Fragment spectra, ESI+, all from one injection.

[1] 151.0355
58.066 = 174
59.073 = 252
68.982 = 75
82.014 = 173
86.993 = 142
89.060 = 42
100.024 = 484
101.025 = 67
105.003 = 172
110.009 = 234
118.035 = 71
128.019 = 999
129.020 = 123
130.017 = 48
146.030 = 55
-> Probably not a sample metabolite as such: magnesium adduct ion, MgC5H7N2O2+. This scan alone may not settle the call. Observed at 4.1 min.

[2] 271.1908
57.070 = 52 C4H9+
67.055 = 99 C5H7+
69.070 = 71 C5H9+
71.050 = 68 C4H7O+
79.106 = 51
81.070 = 412 C6H9+
81.945 = 53
83.086 = 82 C6H11+
90.977 = 273
95.086 = 688 C7H11+
96.057 = 49
100.076 = 174
107.086 = 71 C8H11+
109.101 = 64 C8H13+
114.892 = 53
117.055 = 98 C5H9O3+
123.116 = 77 C9H15+
128.056 = 54
137.133 = 310 C10H17+
146.850 = 70
155.143 = 134 C10H19O+
189.871 = 57
195.138 = 76 C12H19O2+ loss of C3H8O2
254.248 = 999
255.252 = 70
271.191 = 69 precursor
-> Likely formula C15H26O4 ([M+H]+, ion C15H27O4+). This scan alone may not settle the call. Observed at 4.1 min.

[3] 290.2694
51.929 = 35
56.050 = 47 C3H6N+
57.070 = 38 C4H9+
69.965 = 33
74.060 = 67 C3H8NO+
75.096 = 36
79.966 = 34
85.013 = 35
88.076 = 70 C4H10NO+
92.891 = 32
110.081 = 34
118.086 = 56 C5H12NO2+
122.081 = 46 C4H12NO3+
128.130 = 41
129.055 = 87
176.092 = 34
222.015 = 38
228.781 = 35
242.248 = 350 C15H32NO+ loss of CH4O2
243.251 = 50
290.269 = 999 precursor
-> Composition C16H36NO3+; not identified further. This scan alone may not settle the call. Observed at 4.1 min.
Chance of each structure for C16H32O3 [M+NH4]+: 0.27 16-hydroxypalmitic acid, O=C(O)CCCCCCCCCCCCCCCO; 0.73 none of these

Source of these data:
Organism: Homo sapiens
Acquired on: Q Exactive
This injection: material: human milk
Tags: Human milk, Breastmilk
